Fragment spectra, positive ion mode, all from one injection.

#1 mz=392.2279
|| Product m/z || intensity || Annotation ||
|| 228.760 || 21 ||  ||
|| 214.224 || 23 ||  ||
|| 177.151 || 20 || C12H19N+• ||
|| 150.027 || 53 ||  ||
|| 149.023 || 100 || C8H5O3+ ||
|| 113.059 || 25 || C6H9O2+ ||
|| 97.065 || 30 || C6H9O+ ||
|| 96.968 || 21 ||  ||
|| 88.112 || 55 || C5H14N+ ||
ID: Tentative composition C18H34NO8+. A better scan would help confirm this. Confidence 0.73. The spectrum may be mixed. Eluted at 4.1 min. Energy setting: 30.

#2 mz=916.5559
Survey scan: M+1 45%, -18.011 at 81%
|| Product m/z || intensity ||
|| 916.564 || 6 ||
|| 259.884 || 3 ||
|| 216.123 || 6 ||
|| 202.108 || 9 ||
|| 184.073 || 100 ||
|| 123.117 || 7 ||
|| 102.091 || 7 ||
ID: Low-mass fragments fit 123.117 C9H15+, 102.091 C5H12NO+. Eluted at 4.1 min. Energy setting: 30.

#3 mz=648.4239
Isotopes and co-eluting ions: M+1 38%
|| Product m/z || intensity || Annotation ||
|| 648.427 || 7 || C33H63NO9P+ precursor ||
|| 184.073 || 100 || C5H15NO4P+ ||
ID: Tentatively the lipid PS 27:0 (C33H64NO10P, [M+H-H2O]+). Confidence 0.68. Eluted at 4.1 min. Energy setting: 30.

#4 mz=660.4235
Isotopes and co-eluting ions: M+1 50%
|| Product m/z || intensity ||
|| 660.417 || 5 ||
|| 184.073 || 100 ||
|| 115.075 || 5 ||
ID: Formula candidates: C39H59NNaO6+ 0.13; C36H63KNO7+ 0.09. Low-mass fragments fit 115.075 C6H11O2+. Eluted at 4.1 min. Energy setting: 30.

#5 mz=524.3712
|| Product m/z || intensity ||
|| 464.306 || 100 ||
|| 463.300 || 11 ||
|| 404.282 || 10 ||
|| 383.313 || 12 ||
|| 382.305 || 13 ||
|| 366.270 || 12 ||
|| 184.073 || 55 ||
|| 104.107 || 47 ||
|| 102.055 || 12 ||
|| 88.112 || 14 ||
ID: Tentative composition C26H55NO7P+. The spectrum may be mixed. Eluted at 4.1 min. Energy setting: 30.

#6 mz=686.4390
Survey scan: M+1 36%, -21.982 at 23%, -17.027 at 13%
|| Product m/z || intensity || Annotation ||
|| 686.435 || 8 || C36H65NO9P+ precursor ||
|| 184.073 || 100 || C5H15NO4P+ ||
|| 86.096 || 4 ||  ||
ID: Tentatively the lipid PS 30:2 (C36H66NO10P, [M+H-H2O]+). Confidence 0.65. Eluted at 4.1 min. Energy setting: 30.

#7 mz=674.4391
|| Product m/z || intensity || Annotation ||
|| 533.388 || 6 ||  ||
|| 424.393 || 3 ||  ||
|| 184.073 || 100 || C5H15NO4P+ ||
ID: Likely the lipid PS 29:1 (C35H66NO10P, [M+H-H2O]+). Confidence 0.75. The spectrum may be mixed. Eluted at 4.1 min. Energy setting: 30.

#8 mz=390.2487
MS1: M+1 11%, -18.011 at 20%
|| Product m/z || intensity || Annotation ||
|| 203.940 || 49 ||  ||
|| 149.023 || 100 || C8H5O3+ ||
|| 88.112 || 88 || C5H14N+ ||
|| 78.049 || 54 ||  ||
|| 74.097 || 58 || C4H12N+ ||
|| 67.050 || 55 ||  ||
|| 51.954 || 47 ||  ||
ID: Tentative composition C19H36NO7+. A better scan would help confirm this. Confidence 0.77. Eluted at 4.1 min. Energy setting: 30.

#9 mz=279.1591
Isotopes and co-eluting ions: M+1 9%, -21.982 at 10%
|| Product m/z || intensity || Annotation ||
|| 279.157 || 4 || C16H23O4+ precursor ||
|| 158.914 || 3 ||  ||
|| 149.023 || 100 || C8H5O3+ ||
|| 132.177 || 3 ||  ||
|| 57.070 || 4 || C4H9+ ||
ID: C16H23O4+; most likely C16H22O4 as [M+H]+. No structure assigned. Likely class: Benzene and substituted derivatives. Confidence 0.78. Eluted at 4.1 min. Energy setting: 30.
Structure candidates for C16H22O4 [M+H]+, most likely first: 30% Dibutyl phthalate, CCCCOC(=O)c1ccccc1C(=O)OCCCC; 17% Diisobutyl phthalate, CC(C)COC(=O)c1ccccc1C(=O)OCC(C)C; 4% Octyl hydrogen phthalate, CCCCCCCCOC(=O)c1ccccc1C(=O)O; 3% 2-(2-methylheptoxycarbonyl)benzoic acid, CCCCCC(C)COC(=O)c1ccccc1C(=O)O; 46% not listed

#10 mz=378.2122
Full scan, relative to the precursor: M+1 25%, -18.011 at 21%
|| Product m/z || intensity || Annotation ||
|| 339.296 || 35 ||  ||
|| 308.310 || 36 ||  ||
|| 164.921 || 38 ||  ||
|| 113.059 || 34 || C6H9O2+ ||
|| 111.080 || 42 || C7H11O+ ||
|| 99.044 || 100 || C5H7O2+ ||
|| 97.064 || 65 || C6H9O+ ||
|| 79.054 || 41 || C6H7+ ||
|| 57.034 || 55 || C3H5O+ ||
|| 51.014 || 37 ||  ||
ID: C17H32NO8+; most likely C17H28O8 as [M+NH4]+. No structure assigned. A better scan would help confirm this. Confidence 0.86. Eluted at 4.1 min. Energy setting: 30.
Structure candidates for C17H28O8 [M+NH4]+, most likely first: 34% C(OCC(COCC1CO1)(COCC1CO1)COCC1CO1)C1CO1; 5% CCC(=O)OCC(COC(=O)CC)(COC(=O)CC)COC(=O)CC; 61% not listed

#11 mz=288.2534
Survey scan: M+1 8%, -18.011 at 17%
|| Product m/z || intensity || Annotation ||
|| 288.253 || 27 || C16H34NO3+ precursor ||
|| 253.181 || 14 ||  ||
|| 227.202 || 18 ||  ||
|| 169.122 || 16 ||  ||
|| 159.994 || 13 ||  ||
|| 106.086 || 100 || C4H12NO2+ ||
|| 88.076 || 34 || C4H10NO+ ||
|| 76.880 || 14 ||  ||
ID: [M+H]+ of C16H33NO3; a weak lead is Lauryl diethanolamide, CCCCCCCCCCCC(=O)N(CCO)CCO or something close to it. A better scan would help confirm this. Confidence 0.59. Eluted at 4.1 min. Energy setting: 30.
Structure candidates for C16H33NO3 [M+H]+, most likely first: 29% Lauryl diethanolamide, CCCCCCCCCCCC(=O)N(CCO)CCO; 71% not listed

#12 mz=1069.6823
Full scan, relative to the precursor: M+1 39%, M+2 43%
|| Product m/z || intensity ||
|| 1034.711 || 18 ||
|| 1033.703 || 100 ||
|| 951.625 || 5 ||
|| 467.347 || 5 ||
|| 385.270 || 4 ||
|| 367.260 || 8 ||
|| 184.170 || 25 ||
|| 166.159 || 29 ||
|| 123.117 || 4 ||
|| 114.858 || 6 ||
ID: Neutral losses: HCl to 1033.703. Low-mass fragments fit 166.159 C11H20N+. Eluted at 4.1 min. Energy setting: 30.

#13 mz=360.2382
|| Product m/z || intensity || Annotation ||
|| 307.001 || 29 ||  ||
|| 199.193 || 26 ||  ||
|| 88.112 || 100 || C5H14N+ ||
|| 87.044 || 33 || C4H7O2+ ||
ID: Tentative composition C18H34NO6+. A better scan would help confirm this. Confidence 0.87. The spectrum may be mixed. Eluted at 4.1 min. Energy setting: 30.

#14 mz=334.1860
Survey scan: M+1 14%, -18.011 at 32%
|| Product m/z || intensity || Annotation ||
|| 137.097 || 33 || C9H13O+ ||
|| 113.060 || 83 || C6H9O2+ ||
|| 109.065 || 44 || C7H9O+ ||
|| 101.060 || 70 || C5H9O2+ ||
|| 97.065 || 100 || C6H9O+ ||
|| 83.919 || 32 ||  ||
|| 79.899 || 31 ||  ||
|| 55.002 || 32 ||  ||
ID: Tentative composition C15H28NO7+. Confidence 0.65. Eluted at 4.1 min. Energy setting: 30.

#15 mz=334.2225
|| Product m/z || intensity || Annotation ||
|| 169.087 || 27 ||  ||
|| 143.104 || 28 ||  ||
|| 140.014 || 30 ||  ||
|| 131.070 || 65 || C6H11O3+ ||
|| 123.080 || 38 || C8H11O+ ||
|| 115.076 || 53 || C6H11O2+ ||
|| 113.060 || 58 || C6H9O2+ ||
|| 101.060 || 55 || C5H9O2+ ||
|| 97.065 || 100 || C6H9O+ ||
|| 95.085 || 33 || C7H11+ ||
ID: C16H32NO6+; most likely C16H28O6 as [M+NH4]+. No structure assigned. Confidence 0.74. The spectrum may be mixed. Eluted at 4.1 min. Energy setting: 30.

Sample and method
Sample origin: Caenorhabditis elegans
Instrument: Thermo Orbitrap ID-X Tribrid
Sample metadata: material: whole worms (day 1 adults); time: day 1 adult; genotype: osm-8(dr170) mutant; medium: NGM plates with OP50, 51 mM NaCl; method: positive mode lipidomics, C18; sample source: C.Elegans tissue
Data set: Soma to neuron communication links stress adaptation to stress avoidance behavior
